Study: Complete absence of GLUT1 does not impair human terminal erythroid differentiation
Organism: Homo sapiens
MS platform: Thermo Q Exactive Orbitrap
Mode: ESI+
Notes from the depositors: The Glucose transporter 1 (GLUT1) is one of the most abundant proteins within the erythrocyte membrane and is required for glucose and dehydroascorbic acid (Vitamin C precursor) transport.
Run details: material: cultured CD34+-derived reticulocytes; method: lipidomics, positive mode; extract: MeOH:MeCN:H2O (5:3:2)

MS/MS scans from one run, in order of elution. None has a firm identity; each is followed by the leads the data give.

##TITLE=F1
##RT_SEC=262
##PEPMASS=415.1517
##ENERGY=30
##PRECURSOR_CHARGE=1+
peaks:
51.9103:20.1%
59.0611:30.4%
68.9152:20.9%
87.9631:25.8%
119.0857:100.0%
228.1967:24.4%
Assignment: Composition C21H28KO6+; not identified further. This ion alone may not settle the call. Much of the strong signal is not assigned to this ion.

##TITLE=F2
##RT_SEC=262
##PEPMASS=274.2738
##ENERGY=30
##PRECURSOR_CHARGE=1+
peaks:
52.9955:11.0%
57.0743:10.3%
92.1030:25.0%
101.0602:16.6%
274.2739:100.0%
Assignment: Ion formula probably C16H36NO2+. The spectrum may be mixed.

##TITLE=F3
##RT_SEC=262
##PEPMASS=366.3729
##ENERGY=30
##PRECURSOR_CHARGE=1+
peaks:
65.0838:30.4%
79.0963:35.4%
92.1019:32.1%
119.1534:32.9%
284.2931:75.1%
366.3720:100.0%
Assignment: Composition C24H48NO+; not identified further. This scan alone may not settle the call.

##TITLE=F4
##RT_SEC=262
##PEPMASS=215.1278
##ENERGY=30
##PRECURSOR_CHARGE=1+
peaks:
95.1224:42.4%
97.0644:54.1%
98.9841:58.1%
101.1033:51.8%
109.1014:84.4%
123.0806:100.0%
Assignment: Ion formula probably C11H19O4+. Confidence 0.58. The spectrum may be mixed.
Assigned peaks: 97.0644 C6H9O+ (C5H10O3 lost); 109.1014 C8H13+ (C3H6O4 lost); 123.0806 C8H11O+ (C3H8O3 lost)

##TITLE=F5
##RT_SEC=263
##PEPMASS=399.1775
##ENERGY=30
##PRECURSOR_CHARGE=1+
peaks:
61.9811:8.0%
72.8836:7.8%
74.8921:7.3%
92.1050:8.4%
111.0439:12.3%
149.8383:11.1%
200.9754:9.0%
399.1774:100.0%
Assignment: Composition C21H28NaO6+; not identified further. This ion alone may not settle the call.

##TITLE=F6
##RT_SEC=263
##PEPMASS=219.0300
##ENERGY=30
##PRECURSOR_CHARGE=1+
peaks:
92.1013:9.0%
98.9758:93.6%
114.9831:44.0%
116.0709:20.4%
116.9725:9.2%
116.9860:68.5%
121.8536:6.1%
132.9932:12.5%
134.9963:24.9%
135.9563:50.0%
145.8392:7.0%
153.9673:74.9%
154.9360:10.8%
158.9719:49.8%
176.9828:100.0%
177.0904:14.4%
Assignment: Likely inorganic or metal-containing ion. Confidence 0.80. The spectrum may be mixed.

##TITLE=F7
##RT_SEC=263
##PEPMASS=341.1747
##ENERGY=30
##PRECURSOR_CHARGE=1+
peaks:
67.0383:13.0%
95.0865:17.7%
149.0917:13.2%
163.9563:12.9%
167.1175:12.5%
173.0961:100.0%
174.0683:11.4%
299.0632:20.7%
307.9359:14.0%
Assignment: Ion formula probably C21H25O4+. Confidence 0.74. The spectrum may be mixed.
Assigned peaks: 95.0865 C7H11+; 173.0961 C12H13O+ (C9H12O3 lost); 174.0683 C11H10O2+•
Ranked candidates for C21H24O4 [M+H]+: 8% COc1ccc2c(c1)C1C(C(=O)O)CC3=C(C(C)=O)CCC3C1CC2; 4% COc1ccc2c(c1)CCCC=C2c1cc(OC)c(OC)c(OC)c1; 88% not listed

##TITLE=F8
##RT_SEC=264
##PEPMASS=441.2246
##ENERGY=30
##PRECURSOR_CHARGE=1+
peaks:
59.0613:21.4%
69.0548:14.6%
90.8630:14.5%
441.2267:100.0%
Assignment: Composition C24H34NaO6+; not identified further. This ion alone may not settle the call.
